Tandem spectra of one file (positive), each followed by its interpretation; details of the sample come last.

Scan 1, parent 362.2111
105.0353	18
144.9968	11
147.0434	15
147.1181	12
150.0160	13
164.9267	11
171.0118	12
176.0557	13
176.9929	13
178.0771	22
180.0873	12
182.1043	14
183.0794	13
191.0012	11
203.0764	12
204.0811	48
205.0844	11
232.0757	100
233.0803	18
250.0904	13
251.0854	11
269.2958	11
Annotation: Main product ions: 232.0757 C16H10NO+, 204.0811 C15H10N+, 183.0794 C13H11O+, 147.0434 C9H7O2+. Tentatively Octocrylene, CCCCC(CC)COC(=O)C(C#N)=C(c1ccccc1)c1ccccc1 (C24H27NO2, [M+H]+). Likely class: Benzene and substituted derivatives. tR 509 s.
Candidates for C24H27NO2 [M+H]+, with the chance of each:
Octocrylene, CCCCC(CC)COC(=O)C(C#N)=C(c1ccccc1)c1ccccc1 (0.59)
not listed (0.41)

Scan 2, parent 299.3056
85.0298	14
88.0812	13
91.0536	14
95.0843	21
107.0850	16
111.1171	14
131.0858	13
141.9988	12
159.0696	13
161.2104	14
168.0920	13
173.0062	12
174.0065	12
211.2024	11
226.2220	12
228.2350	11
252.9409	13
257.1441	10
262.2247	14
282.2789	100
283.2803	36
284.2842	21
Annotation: Fragment formulas: 282.2789 C18H36NO+, 111.1171 C8H15+, 107.0850 C8H11+, 91.0536 C7H7+. Likely N-(4-aminobutyl)tetradecanamide, CCCCCCCCCCCCCC(=O)NCCCCN or a close isomer (C18H38N2O, [M+H]+). Some main peaks are unassigned, so the spectrum may be mixed. tR 361 s.

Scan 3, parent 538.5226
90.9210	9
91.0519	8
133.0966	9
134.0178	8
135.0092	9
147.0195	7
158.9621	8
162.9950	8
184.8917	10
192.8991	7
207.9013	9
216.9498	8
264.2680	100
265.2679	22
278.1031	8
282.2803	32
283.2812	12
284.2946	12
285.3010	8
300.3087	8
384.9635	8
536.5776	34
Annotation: Tentatively the lipid Cer 34:1;O2 (C34H67NO3, [M+H]+). This scan alone may not settle the call. tR 755 s.

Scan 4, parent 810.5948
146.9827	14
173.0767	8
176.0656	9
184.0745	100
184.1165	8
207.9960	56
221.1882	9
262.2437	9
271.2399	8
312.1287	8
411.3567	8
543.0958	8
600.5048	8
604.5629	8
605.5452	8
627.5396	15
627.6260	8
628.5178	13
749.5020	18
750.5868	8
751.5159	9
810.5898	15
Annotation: Tentatively the lipid PC 38:4 (C46H84NO8P, [M+H]+). tR 519 s.

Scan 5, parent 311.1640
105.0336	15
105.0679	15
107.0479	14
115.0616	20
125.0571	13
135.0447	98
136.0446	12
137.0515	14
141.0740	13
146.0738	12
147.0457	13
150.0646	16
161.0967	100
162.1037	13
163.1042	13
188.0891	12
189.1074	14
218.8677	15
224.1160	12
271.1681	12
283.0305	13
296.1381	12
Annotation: Peaks explained: 161.0967 C11H13O+, 135.0447 C8H7O2+, 105.0336 C7H5O+. Likely Avobenzone, COc1ccc(C(=O)CC(=O)c2ccc(C(C)(C)C)cc2)cc1 or a close isomer (C20H22O3, [M+H]+). tR 500 s.

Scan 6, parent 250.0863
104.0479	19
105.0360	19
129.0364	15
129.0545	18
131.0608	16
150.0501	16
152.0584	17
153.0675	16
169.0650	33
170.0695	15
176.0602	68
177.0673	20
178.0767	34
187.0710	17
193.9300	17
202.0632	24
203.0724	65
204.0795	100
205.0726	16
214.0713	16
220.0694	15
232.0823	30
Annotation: Main product ions: 204.0795 C15H10N+, 169.0650 C12H9O+. Ion C16H12NO2+, likely [M+H]+ of C16H11NO2; structure open. Some main peaks are unassigned, so the spectrum may be mixed. tR 507 s.

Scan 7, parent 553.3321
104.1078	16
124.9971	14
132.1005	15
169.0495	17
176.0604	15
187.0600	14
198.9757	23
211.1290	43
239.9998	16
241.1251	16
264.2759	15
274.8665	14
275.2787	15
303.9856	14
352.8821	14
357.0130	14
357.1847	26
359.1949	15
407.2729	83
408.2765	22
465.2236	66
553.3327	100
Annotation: Mass differences fit C6H10O4 to 407.2729. Low-mass fragments fit 104.1078 C5H14NO+. tR 466 s.

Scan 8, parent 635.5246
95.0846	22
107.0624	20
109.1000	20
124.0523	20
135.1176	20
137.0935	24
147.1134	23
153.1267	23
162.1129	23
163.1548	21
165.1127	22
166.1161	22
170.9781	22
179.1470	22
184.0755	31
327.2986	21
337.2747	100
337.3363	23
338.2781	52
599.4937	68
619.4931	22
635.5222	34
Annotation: Low-mass fragments fit 163.1548 C6H19N4O+, 162.1129 C7H16NO3+, 135.1176 C10H15+. tR 585 s.

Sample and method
Species: Homo sapiens
Instrument: maXis
Run details: method: C18 reversed-phase, positive ESI, maXis qTOF; material: sputum
Data set: Cross Sectional CF Sputum Samples
Keywords: cystic fibrosis, sputum
